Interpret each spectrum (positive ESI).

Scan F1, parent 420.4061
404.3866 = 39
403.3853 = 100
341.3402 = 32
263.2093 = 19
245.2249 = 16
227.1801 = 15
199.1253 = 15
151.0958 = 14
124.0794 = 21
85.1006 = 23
Best ion formula, uncertain: C24H54NO4+. A better scan would help confirm this. It comes off at 506 s.

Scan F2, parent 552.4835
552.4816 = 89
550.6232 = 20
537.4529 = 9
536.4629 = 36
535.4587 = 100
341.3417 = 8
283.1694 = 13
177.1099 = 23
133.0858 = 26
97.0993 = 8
Best ion formula, uncertain: C30H66NO7+. A better scan would help confirm this. (p = 0.73). It comes off at 502 s.
Peak assignments: 535.4587: C30H63O7+ loss of NH3 | 552.4816: precursor
Chance of each structure for C30H62O7 [M+NH4]+: CCCCCCCCCCCCCCCCCCOCCOCCOCCOCCOCCOCCO (0.27) | not listed (0.73)

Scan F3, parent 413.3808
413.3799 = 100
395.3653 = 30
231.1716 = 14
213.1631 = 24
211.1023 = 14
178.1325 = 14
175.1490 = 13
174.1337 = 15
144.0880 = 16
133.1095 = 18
Ion formula C29H49O+; adduct and structure open. A better scan would help confirm this. It comes off at 497 s.

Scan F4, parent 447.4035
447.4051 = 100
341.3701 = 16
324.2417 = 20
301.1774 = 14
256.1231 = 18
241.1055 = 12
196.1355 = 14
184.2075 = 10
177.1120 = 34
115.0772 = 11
Ion formula C26H55O5+; adduct and structure open. A better scan would help confirm this. It comes off at 504 s.

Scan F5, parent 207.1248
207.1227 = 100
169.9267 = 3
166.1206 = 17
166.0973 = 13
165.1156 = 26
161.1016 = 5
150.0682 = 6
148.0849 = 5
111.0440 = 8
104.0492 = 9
Best ion formula, uncertain: C10H15N4O+. A better scan would help confirm this. It comes off at 556 s.

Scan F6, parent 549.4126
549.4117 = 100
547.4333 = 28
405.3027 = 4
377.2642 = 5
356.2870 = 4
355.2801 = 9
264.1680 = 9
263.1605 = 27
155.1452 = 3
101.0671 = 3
Best ion formula, uncertain: C31H58NaO6+. Class: Glycerolipids. (p = 0.55). It comes off at 561 s.
Peak assignments: 263.1605: C14H24NaO3+ | 355.2801: C19H40NaO4+ | 377.2642: C21H38NaO4+ | 549.4117: precursor

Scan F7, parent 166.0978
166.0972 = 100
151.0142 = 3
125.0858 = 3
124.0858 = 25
Best ion formula, uncertain: C8H12N3O+. (p = 0.59). It comes off at 510 s.
Peak assignments: 124.0858: C6H10N3+ loss of C2H2O | 166.0972: precursor

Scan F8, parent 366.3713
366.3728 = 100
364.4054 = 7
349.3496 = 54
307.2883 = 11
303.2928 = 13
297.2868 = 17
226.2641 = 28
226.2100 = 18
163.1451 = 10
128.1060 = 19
Best ion formula, uncertain: C24H48NO+. It comes off at 528 s.

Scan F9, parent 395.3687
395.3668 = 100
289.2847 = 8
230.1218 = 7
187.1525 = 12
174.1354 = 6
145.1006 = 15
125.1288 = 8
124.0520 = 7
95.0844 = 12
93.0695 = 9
Low-mass fragments fit 145.1006 C11H13+, 93.0695 C7H9+. It comes off at 542 s.

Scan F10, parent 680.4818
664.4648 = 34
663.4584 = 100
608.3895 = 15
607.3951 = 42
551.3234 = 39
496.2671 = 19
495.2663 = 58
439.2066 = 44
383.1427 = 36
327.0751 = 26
Best ion formula, uncertain: C42H67NO4P+. It comes off at 590 s.

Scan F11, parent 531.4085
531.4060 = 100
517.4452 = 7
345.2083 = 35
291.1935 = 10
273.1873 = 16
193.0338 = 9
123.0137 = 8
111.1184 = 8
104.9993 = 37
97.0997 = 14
Likely CCCCCCCCCCCCOC(=O)CCSCCC(=O)OCCCCCCC(O)CCCCC or a close isomer (C30H58O5S, [M+H]+). Class: Carboxylic acids and derivatives. (p = 0.74). It comes off at 534 s.
Peak assignments: 104.9993: C3H5O2S+ | 273.1873: C15H29O2S+ | 291.1935: C18H27O3+ | 345.2083: C18H33O4S+ | 531.4060: precursor
Chance of each structure for C30H58O5S [M+H]+: CCCCCCCCCCCCOC(=O)CCSCCC(=O)OCCCCCCC(O)CCCCC (0.23) | Didodecyl 3,3'-sulphinylbispropionate, CCCCCCCCCCCCOC(=O)CC[S+]([O-])CCC(=O)OCCCCCCCCCCCC (0.20) | not listed (0.57)

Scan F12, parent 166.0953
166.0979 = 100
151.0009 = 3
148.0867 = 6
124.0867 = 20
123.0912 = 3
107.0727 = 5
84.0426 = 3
Ion C8H12N3O+, likely [M+H]+ of C8H11N3O; structure open. (p = 0.85). It comes off at 570 s.
Peak assignments: 107.0727: C7H9N+• | 123.0912: C7H11N2+ loss of HNCO | 124.0867: C6H10N3+ loss of C2H2O | 148.0867: C8H10N3+ loss of H2O | 166.0979: precursor
Chance of each structure for C8H11N3O [M+H]+: CC(=O)Nc1ccc(C)c(N)n1 (in silico) (0.08) | CC(=O)Nc1cc(C)cc(N)n1 (in silico) (0.04) | CC(=O)Nc1nc(N)ccc1C (in silico) (0.03) | not listed (0.85)

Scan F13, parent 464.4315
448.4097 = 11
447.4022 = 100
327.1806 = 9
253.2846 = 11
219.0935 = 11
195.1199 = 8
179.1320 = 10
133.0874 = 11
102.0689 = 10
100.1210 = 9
Best ion formula, uncertain: C26H58NO5+. (p = 0.51). It comes off at 504 s.
Peak assignments: 447.4022: C26H55O5+ loss of NH3
Chance of each structure for C26H54O5 [M+NH4]+: 2-[2-[2-(2-octadecoxyethoxy)ethoxy]ethoxy]ethanol, CCCCCCCCCCCCCCCCCCOCCOCCOCCOCCO (0.49) | not listed (0.51)

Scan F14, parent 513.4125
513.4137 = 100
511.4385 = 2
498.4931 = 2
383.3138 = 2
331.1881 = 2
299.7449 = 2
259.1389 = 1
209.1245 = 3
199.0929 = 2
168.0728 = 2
Ion formula C28H58NaO6+; adduct and structure open. Another ion of the same compound would help confirm this. It comes off at 504 s.

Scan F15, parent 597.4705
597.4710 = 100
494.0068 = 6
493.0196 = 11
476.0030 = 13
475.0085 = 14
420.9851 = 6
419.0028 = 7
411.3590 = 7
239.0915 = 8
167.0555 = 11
No annotation. It comes off at 542 s.

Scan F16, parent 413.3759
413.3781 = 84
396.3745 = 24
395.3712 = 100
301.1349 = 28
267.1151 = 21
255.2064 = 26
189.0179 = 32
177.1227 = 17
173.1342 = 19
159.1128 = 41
Ion formula C29H49O+; adduct and structure open. A better scan would help confirm this. Some main peaks are unassigned, so the spectrum may be mixed. It comes off at 498 s.

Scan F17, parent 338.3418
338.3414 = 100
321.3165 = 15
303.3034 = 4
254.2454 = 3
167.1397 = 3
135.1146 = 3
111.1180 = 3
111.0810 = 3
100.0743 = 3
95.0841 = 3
Best ion formula, uncertain: C22H44NO+. A better scan would help confirm this. It comes off at 499 s.

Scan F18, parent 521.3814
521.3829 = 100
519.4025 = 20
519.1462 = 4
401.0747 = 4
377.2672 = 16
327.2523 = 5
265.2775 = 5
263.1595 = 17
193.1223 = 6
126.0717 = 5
Best ion formula, uncertain: C29H54NaO6+. A better scan would help confirm this. It comes off at 539 s.

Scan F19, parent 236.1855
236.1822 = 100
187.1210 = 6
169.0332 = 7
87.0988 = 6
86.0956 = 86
Ion C14H23N2O+, likely [M+H]+ of C14H22N2O; structure open. What was isolated is the M+1 isotope of that ion. (p = 0.80). It comes off at 567 s.

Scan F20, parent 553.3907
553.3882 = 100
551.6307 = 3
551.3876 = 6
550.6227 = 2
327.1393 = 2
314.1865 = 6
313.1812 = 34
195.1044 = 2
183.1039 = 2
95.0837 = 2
[M+Na]+ of C33H54O5; a weak lead is vitamin e succinate, Cc1c(C)c2c(c(C)c1OC(=O)CCC(=O)O)CCC(C)(CCCC(C)CCCC(C)CCCC(C)C)O2 or something close to it. A better scan would help confirm this. (p = 0.53). It comes off at 535 s.
Peak assignments: 313.1812: C20H25O3+ | 553.3882: precursor
Chance of each structure for C33H54O5 [M+Na]+: vitamin e succinate, Cc1c(C)c2c(c(C)c1OC(=O)CCC(=O)O)CCC(C)(CCCC(C)CCCC(C)CCCC(C)C)O2 (0.53) | not listed (0.47)

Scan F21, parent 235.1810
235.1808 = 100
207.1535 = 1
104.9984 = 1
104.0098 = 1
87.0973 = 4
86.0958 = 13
Ion C14H23N2O+, likely [M+H]+ of C14H22N2O; structure open. (p = 0.84). It comes off at 567 s.
Peak assignments: 86.0958: C5H12N+ | 235.1808: precursor

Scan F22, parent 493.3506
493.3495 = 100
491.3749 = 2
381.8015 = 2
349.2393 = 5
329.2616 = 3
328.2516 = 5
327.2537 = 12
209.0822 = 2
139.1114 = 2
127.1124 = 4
Best ion formula, uncertain: C27H50NaO6+. It comes off at 519 s.

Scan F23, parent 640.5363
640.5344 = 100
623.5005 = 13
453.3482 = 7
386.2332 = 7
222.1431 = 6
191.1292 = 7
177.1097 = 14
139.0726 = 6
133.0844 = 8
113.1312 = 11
Best ion formula, uncertain: C34H74NO9+. It comes off at 499 s.

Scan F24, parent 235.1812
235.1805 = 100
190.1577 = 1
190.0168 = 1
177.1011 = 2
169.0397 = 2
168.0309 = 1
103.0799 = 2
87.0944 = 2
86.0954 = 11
Ion C14H23N2O+, likely [M+H]+ of C14H22N2O; structure open. A better scan would help confirm this. (p = 0.83). It comes off at 600 s.
Peak assignments: 86.0954: C5H12N+ | 177.1011: C10H13N2O+ loss of C4H10 | 190.1577: C13H20N+ loss of CH3NO | 235.1805: precursor

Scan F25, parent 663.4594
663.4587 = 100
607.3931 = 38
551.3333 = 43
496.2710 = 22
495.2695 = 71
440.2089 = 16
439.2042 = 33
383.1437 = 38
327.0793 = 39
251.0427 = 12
[M+H]+ of C42H63O4P, probably Tris(2,4-di-tert-butylphenyl)phosphate, CC(C)(C)c1ccc(OP(=O)(Oc2ccc(C(C)(C)C)cc2C(C)(C)C)Oc2ccc(C(C)(C)C)cc2C(C)(C)C)c(C(C)(C)C)c1. It comes off at 590 s.

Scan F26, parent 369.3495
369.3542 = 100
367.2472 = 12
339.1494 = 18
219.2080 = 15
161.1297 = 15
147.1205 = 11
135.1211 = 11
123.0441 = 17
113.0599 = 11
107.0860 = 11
Ion formula C27H45+; adduct and structure open. A better scan would help confirm this. It comes off at 565 s.

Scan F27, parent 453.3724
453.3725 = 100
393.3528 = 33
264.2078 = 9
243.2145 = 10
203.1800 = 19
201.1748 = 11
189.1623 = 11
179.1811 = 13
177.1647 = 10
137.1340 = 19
Best ion formula, uncertain: C31H49O2+. It comes off at 527 s.

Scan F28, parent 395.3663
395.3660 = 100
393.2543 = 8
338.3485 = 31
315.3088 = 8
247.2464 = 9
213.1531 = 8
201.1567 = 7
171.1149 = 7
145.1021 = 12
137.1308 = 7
Best ion formula, uncertain: C29H47+. A better scan would help confirm this. It comes off at 498 s.

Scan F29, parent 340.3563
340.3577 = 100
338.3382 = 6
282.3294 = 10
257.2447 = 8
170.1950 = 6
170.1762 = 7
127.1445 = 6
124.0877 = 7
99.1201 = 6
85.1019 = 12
Best ion formula, uncertain: C22H46NO+. It comes off at 527 s.

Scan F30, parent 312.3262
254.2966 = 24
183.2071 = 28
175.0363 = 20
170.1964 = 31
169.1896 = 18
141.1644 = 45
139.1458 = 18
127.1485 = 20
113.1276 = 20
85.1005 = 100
Best ion formula, uncertain: C20H42NO+. A better scan would help confirm this. (p = 0.81). It comes off at 507 s.
Peak assignments: 85.1005: C6H13+ | 127.1485: C9H19+ | 141.1644: C10H21+

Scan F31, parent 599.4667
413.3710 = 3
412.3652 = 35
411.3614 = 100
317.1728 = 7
Ion C38H63O5+, likely [M+H]+ of C38H62O5; structure open. (p = 0.74). It comes off at 538 s.
Peak assignments: 317.1728: C19H25O4+ | 411.3614: C29H47O+
Chance of each structure for C38H62O5 [M+H]+: CCC(CCC(C)C1CCC2C3C(=O)C=C4CC(OC(=O)CCCCCCCC(=O)O)CCC4(C)C3CCC12C)C(C)C (in silico) (0.15) | not listed (0.85)

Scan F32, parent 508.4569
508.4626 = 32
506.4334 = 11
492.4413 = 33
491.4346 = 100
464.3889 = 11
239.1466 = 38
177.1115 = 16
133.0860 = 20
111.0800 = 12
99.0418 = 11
Ion formula C28H62NO6+; adduct and structure open. A better scan would help confirm this. It comes off at 502 s.

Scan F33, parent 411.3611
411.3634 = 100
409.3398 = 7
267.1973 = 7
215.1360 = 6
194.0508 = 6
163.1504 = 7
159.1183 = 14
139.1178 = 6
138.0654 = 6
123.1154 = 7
Best ion formula, uncertain: C29H47O+. A better scan would help confirm this. It comes off at 528 s.

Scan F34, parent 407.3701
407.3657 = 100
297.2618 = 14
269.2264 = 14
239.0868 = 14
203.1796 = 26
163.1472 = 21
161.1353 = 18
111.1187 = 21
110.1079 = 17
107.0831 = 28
Best ion formula, uncertain: C30H47+. A better scan would help confirm this. It comes off at 509 s.

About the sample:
Organism or sample type: Homo sapiens
Mass spectrometer: maXis
Preparation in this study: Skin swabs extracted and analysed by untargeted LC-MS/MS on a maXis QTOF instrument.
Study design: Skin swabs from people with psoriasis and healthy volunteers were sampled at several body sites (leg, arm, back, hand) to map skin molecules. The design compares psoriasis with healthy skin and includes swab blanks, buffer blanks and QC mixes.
Clinical group: healthy
Material: skin swab
Project: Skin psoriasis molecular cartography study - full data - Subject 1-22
Tags: Skin, Psoriasis
MassIVE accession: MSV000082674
